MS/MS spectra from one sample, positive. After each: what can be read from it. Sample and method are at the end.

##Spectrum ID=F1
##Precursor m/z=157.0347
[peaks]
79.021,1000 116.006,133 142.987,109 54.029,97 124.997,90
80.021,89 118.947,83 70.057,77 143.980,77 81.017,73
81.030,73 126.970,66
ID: Composition C4H13O2S2+; not identified further. This scan alone may not settle the call. RT 158 s.
Peak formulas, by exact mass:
- 79.021 = C2H7OS+ loss of C2H6OS

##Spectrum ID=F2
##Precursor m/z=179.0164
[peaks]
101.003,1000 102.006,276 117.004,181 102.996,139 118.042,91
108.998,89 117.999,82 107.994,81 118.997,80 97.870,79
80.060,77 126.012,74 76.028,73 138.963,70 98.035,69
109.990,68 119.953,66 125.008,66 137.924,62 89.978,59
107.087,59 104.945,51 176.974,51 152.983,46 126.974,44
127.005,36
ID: Ion formula probably C4H12NaO2S2+. This ion alone may not settle the call. RT 80 s.
Peak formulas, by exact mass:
- 101.003 = C2H6NaOS+ loss of C2H6OS
- 125.008 = C3H9OS2+ loss of CH3NaO

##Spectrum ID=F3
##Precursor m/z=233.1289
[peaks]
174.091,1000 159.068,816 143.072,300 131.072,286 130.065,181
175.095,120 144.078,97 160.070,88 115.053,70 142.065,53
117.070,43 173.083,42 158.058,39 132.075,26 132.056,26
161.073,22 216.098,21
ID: Tentatively Melatonin, COc1ccc2[nH]cc(CCNC(C)=O)c2c1 or a related isomer (C13H16N2O2, [M+H]+). Likely class: Indoles and derivatives. RT 217 s.
Structure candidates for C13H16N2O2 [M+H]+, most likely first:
- Melatonin, COc1ccc2[nH]cc(CCNC(C)=O)c2c1 (0.37)
- not listed (0.63)
Peak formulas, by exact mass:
- 115.053 = C9H7+ loss of C4H10N2O2
- 117.070 = C9H9+ loss of C4H8N2O2
- 130.065 = C9H8N+ loss of C4H9NO2
- 131.072 = C9H9N+•
- 142.065 = C10H8N+ loss of C3H9NO2
- 143.072 = C10H9N+•
- 159.068 = C10H9NO+•
- 174.091 = C11H12NO+ loss of C2H5NO

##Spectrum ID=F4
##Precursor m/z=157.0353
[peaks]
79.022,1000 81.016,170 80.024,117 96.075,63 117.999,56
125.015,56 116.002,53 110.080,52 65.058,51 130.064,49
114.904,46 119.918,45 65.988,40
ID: Ion formula probably C4H13O2S2+. The call may need more than this one scan. RT 83 s.
Peak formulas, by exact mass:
- 79.022 = C2H7OS+ loss of C2H6OS

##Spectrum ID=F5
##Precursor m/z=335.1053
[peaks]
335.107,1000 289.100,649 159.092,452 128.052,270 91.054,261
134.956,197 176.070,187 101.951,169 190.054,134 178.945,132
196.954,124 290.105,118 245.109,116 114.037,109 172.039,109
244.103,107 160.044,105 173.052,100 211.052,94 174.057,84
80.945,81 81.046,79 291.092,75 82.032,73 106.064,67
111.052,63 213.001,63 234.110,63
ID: Tentatively Penicillin G, CC1(C)SC2C(NC(=O)Cc3ccccc3)C(=O)N2C1C(=O)O or a related isomer (C16H18N2O4S, [M+H]+). RT 171 s.
Structure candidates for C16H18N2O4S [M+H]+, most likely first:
- Penicillin G, CC1(C)SC2C(NC(=O)Cc3ccccc3)C(=O)N2C1C(=O)O (0.58)
- benzylpenillic acid, CC1(C)SC2C(C(=O)O)N=C(Cc3ccccc3)N2C1C(=O)O (0.25)
- CC(C)(S)C(N=Cc1nc(Cc2ccccc2)oc1O)C(=O)O (0.05)
- not listed (0.12)
Peak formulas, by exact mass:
- 91.054 = C7H7+
- 106.064 = C7H8N+
- 114.037 = C5H8NS+
- 128.052 = C6H10NS+
- 159.092 = C10H11N2+ loss of C6H8O4S
- 172.039 = C10H6NO2+ loss of C6H13NO2S
- 176.070 = C10H10NO2+ loss of C6H9NO2S
- 244.103 = C14H16N2S+•
- 245.109 = C14H17N2S+ loss of C2H2O4
- 289.100 = C15H17N2O2S+ loss of CH2O2
- 291.092 = C15H17NO3S+•
- 335.107 = C16H19N2O4S+ (precursor)

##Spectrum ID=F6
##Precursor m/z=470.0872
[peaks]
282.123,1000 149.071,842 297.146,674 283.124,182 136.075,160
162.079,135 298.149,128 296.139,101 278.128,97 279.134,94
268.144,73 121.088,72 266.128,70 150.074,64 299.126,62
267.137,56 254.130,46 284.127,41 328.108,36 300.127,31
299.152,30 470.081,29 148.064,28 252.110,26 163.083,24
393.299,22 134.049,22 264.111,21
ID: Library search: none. Candidate ion formulas, none certain: C20H22Cl2N3O6+ 0.10. Small ions: 136.075 C8H10NO+. RT 227 s.

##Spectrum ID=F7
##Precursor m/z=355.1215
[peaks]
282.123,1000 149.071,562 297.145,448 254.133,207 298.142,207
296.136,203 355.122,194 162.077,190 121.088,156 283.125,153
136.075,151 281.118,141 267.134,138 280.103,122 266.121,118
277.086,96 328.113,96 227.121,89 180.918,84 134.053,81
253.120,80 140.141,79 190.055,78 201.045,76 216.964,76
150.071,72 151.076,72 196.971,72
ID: Reads as metal adduct ion. RT 230 s.

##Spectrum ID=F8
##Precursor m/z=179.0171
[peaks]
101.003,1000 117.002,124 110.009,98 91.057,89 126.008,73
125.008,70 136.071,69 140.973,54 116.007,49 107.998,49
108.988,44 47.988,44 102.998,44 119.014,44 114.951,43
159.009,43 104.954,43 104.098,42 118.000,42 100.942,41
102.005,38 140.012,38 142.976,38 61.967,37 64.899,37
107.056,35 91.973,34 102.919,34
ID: Ion formula probably C4H12NaO2S2+. This ion alone may not settle the call. RT 29 s.
Peak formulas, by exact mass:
- 91.057 = C4H11S+ loss of HNaO2S
- 101.003 = C2H6NaOS+ loss of C2H6OS
- 125.008 = C3H9OS2+ loss of CH3NaO

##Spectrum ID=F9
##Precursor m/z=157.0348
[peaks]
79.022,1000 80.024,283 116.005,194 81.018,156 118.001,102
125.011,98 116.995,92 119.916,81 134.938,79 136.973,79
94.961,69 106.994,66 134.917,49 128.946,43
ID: Ion formula probably C4H13O2S2+. The call may need more than this one scan. RT 120 s.
Peak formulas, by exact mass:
- 79.022 = C2H7OS+ loss of C2H6OS
- 94.961 = CH3OS2+ loss of C3H10O

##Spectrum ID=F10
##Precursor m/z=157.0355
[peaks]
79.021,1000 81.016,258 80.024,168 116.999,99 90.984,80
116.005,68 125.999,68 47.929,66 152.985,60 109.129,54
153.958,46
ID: Ion formula probably C4H13O2S2+. The call may need more than this one scan. RT 123 s.
Peak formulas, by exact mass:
- 79.021 = C2H7OS+ loss of C2H6OS

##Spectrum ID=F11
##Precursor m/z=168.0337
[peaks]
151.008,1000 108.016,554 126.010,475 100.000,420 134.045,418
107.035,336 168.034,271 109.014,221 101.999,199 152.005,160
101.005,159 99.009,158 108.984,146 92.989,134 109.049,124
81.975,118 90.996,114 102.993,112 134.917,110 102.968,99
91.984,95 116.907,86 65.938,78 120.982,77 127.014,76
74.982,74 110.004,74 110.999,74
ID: Ion formula probably C5H6N5S+. The call may need more than this one scan. Much of the strong signal is not assigned to this ion. RT 26 s.

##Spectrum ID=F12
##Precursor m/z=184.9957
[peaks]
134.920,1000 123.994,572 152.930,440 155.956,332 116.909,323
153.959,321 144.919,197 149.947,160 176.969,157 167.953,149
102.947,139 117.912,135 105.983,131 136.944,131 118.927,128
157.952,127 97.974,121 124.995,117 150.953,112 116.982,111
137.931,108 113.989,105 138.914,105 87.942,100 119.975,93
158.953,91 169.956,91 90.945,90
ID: Reads as inorganic or metal-containing ion. RT 87 s.

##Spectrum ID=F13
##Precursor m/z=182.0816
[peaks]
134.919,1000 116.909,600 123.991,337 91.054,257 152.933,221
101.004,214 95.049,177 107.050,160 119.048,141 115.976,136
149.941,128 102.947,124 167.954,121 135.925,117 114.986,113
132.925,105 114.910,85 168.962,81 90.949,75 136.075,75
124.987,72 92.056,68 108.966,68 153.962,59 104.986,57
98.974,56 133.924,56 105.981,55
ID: Ion formula probably C9H12NO3+. Much of the strong signal is not assigned to this ion. RT 27 s.

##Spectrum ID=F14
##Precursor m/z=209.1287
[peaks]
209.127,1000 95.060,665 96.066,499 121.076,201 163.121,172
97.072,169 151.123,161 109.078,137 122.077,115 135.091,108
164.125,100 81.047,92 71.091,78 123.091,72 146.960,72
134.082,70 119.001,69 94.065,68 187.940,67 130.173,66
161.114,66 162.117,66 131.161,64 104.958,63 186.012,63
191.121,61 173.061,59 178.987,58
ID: Composition C11H17N2O2+; not identified further. RT 38 s.

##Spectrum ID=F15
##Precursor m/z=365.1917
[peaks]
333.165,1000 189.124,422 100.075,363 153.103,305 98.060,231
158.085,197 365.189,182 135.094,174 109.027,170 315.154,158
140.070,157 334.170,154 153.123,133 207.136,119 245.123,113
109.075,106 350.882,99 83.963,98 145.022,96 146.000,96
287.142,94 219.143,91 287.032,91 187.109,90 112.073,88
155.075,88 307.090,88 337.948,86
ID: Ion formula probably C15H29N2O8+. This scan alone may not settle the call. RT 25 s.
Peak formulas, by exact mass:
- 98.060 = C5H8NO+
- 100.075 = C5H10NO+
- 109.027 = C6H5O2+
- 140.070 = C7H10NO2+
- 153.103 = C8H13N2O+
- 189.124 = C8H17N2O3+ loss of C7H12O5
- 315.154 = C14H23N2O6+ loss of CH6O2
- 333.165 = C14H25N2O7+ loss of CH4O
- 365.189 = C15H29N2O8+ (precursor)

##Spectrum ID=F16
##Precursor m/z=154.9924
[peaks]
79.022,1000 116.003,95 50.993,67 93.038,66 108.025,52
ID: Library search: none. Candidate ion formulas, none certain: C3H8O3PS+ 0.24. RT 112 s.

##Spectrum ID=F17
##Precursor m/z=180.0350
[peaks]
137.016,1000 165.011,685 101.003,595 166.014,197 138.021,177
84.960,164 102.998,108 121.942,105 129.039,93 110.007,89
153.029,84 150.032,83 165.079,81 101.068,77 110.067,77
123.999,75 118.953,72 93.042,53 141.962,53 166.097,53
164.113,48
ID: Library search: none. No confident formula. RT 227 s.

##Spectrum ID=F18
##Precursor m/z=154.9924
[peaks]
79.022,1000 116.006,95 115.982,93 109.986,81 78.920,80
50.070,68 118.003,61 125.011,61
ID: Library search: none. Candidate ion formulas, none certain: C3H8O3PS+ 0.12. RT 144 s.

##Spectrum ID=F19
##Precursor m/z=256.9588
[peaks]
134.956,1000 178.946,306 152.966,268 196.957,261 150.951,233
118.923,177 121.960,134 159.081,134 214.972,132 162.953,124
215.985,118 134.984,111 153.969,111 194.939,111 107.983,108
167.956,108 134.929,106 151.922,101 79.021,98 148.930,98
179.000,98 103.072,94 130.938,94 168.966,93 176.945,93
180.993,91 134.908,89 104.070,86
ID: Reads as inorganic or metal-containing ion. RT 90 s.

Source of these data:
MS platform: maXis
Study design: A mixture of 137 standards at equimolar concentration was serially diluted 1:10 from 10 uM to 100 pM to build a calibration curve. Each sample was injected three times in positive mode, with blanks and solvent washes between runs.
Preparation in this study: 137 standards mixed equimolar at 10 uM, diluted 1:10 to 100 pM, injected in triplicate with washes; Bruker maXis, positive mode.
Sample metadata: method: maXis, positive mode; material: 137 standards mixture; dose: 1uM; run type: standard
Data set: 137 Standards maXis No Background Positive
Accession: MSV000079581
